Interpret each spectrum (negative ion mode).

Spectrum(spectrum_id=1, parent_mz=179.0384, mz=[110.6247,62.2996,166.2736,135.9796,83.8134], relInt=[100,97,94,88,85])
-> Ion formula probably C6H11O4S-. This scan alone may not settle the call. Much of the strong signal is not assigned to this ion. Observed at 581 s. Collision energy 77.

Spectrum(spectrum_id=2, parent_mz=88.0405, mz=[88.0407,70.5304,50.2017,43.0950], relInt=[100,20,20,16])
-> Ion formula C3H6NO2-; adduct and structure open. This scan alone may not settle the call. Observed at 581 s. Collision energy 77.

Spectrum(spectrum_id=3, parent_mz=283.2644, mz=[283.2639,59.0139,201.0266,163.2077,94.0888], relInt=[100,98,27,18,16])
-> Ion C18H35O2-, likely [M-H]- of C18H36O2; structure open. Estimated probability 0.78. The spectrum may be mixed. Observed at 581 s. Collision energy 77.
Annotated peaks: 59.0139 C2H3O2-; 283.2639 C18H35O2- precursor
Chance of each structure for C18H36O2 [M-H]-: 0.34 Palmityl acetate, CCCCCCCCCCCCCCCCOC(C)=O; 0.66 something else

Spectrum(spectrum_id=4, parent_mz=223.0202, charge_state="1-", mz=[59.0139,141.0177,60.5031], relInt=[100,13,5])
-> Likely salt cluster ion: C6H9O6Na2-. Estimated probability 0.97. Observed at 581 s. Collision energy 77.

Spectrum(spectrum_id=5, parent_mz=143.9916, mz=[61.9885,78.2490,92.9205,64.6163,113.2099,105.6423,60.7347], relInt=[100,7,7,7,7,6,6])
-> Likely salt cluster ion: C2H3NO5Na-. This scan alone may not settle the call. Estimated probability 0.95. Observed at 581 s. Collision energy 77.

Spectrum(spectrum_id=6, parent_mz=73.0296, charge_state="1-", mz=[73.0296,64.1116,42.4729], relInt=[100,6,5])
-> Ion formula probably C3H5O2-. This scan alone may not settle the call. Observed at 582 s. Collision energy 77.

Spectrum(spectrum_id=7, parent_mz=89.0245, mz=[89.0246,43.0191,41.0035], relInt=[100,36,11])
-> Ion formula C3H5O3-; adduct and structure open. Estimated probability 1.00. Observed at 582 s. Collision energy 77.
Annotated peaks: 41.0035 C2HO- loss of CH4O2; 43.0191 C2H3O- loss of CH2O2; 89.0246 C3H5O3- precursor

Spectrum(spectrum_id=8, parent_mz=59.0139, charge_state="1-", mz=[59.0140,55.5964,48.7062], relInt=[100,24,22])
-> Ion formula C2H3O2-; adduct and structure open. This scan alone may not settle the call. Observed at 582 s. Collision energy 77.

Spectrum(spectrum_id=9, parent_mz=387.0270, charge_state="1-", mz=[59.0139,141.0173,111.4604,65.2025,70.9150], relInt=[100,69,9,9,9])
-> Likely salt cluster ion: C10H15O10Na4-. This scan alone may not settle the call. Estimated probability 0.85. Observed at 583 s. Collision energy 77.

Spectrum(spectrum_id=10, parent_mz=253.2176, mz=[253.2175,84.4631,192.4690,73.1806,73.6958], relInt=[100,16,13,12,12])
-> Ion formula C16H29O2-; adduct and structure open. This scan alone may not settle the call. Observed at 584 s. Collision energy 77.

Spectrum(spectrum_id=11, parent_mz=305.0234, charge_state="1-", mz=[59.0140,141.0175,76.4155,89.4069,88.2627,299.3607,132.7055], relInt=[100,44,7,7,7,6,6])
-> Likely salt cluster ion: C8H12O8Na3-. This scan alone may not settle the call. Estimated probability 0.95. Observed at 584 s. Collision energy 77.

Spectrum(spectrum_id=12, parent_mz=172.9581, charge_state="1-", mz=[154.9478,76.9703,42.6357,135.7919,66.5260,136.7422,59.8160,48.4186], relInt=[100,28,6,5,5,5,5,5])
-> Ion formula C2H5O5S2-; adduct and structure open. This scan alone may not settle the call. Estimated probability 0.93. Observed at 584 s. Collision energy 77.
Annotated peaks: 76.9703 CHO2S- loss of CH4O3S; 154.9478 C2H3O4S2- loss of H2O

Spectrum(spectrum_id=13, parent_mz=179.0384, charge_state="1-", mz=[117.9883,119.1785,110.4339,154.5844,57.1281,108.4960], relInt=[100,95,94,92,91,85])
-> Ion formula probably C6H11O4S-. This scan alone may not settle the call. Much of the strong signal is not assigned to this ion. Observed at 584 s. Collision energy 77.

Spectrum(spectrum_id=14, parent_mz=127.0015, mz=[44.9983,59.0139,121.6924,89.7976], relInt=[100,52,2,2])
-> Likely salt cluster ion: C3H4O4Na-. Estimated probability 0.97. Observed at 585 s. Collision energy 77.

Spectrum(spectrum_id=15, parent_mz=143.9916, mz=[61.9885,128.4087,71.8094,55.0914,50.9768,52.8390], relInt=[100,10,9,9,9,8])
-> Likely salt cluster ion: C2H3NO5Na-. This scan alone may not settle the call. Estimated probability 0.95. Observed at 585 s. Collision energy 77.

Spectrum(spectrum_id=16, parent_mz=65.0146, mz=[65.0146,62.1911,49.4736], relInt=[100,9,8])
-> Ion formula probably C3HN2-. This scan alone may not settle the call. Observed at 585 s. Collision energy 77.

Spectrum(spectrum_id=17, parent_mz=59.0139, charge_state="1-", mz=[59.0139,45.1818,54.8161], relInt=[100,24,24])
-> Ion formula C2H3O2-; adduct and structure open. This scan alone may not settle the call. Observed at 585 s. Collision energy 77.

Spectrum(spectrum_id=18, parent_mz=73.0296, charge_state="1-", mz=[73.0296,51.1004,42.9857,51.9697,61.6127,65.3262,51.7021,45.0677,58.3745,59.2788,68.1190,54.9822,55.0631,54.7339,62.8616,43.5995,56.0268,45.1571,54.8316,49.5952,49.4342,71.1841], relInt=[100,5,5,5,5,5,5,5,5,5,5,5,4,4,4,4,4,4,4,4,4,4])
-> Ion formula probably C3H5O2-. Observed at 586 s. Collision energy 77.

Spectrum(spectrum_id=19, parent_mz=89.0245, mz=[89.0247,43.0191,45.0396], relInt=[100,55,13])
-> Ion formula C3H5O3-; adduct and structure open. This scan alone may not settle the call. Estimated probability 0.98. Observed at 586 s. Collision energy 77.
Annotated peaks: 43.0191 C2H3O- loss of CH2O2; 89.0247 C3H5O3- precursor

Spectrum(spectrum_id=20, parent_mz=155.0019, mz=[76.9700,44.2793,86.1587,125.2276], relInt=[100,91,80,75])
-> Ion formula probably C3H7O5S-. This scan alone may not settle the call. Observed at 586 s. Collision energy 77.

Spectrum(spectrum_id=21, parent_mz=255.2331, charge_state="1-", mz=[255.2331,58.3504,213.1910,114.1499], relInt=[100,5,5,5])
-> Ion formula C16H31O2-; adduct and structure open. This scan alone may not settle the call. Observed at 586 s. Collision energy 77.

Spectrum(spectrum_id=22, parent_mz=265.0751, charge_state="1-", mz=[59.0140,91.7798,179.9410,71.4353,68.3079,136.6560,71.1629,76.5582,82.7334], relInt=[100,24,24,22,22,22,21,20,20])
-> Ion formula probably C10H17O6S-. This scan alone may not settle the call. Much of the strong signal is not assigned to this ion. Observed at 586 s. Collision energy 77.

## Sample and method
Organism: Escherichia coli
MS platform: Thermo Orbitrap Exploris 240
Strain: clinical isolate
Time: 4 h
Material: bacterial cell pellet
Dose: 4x MIC
Title: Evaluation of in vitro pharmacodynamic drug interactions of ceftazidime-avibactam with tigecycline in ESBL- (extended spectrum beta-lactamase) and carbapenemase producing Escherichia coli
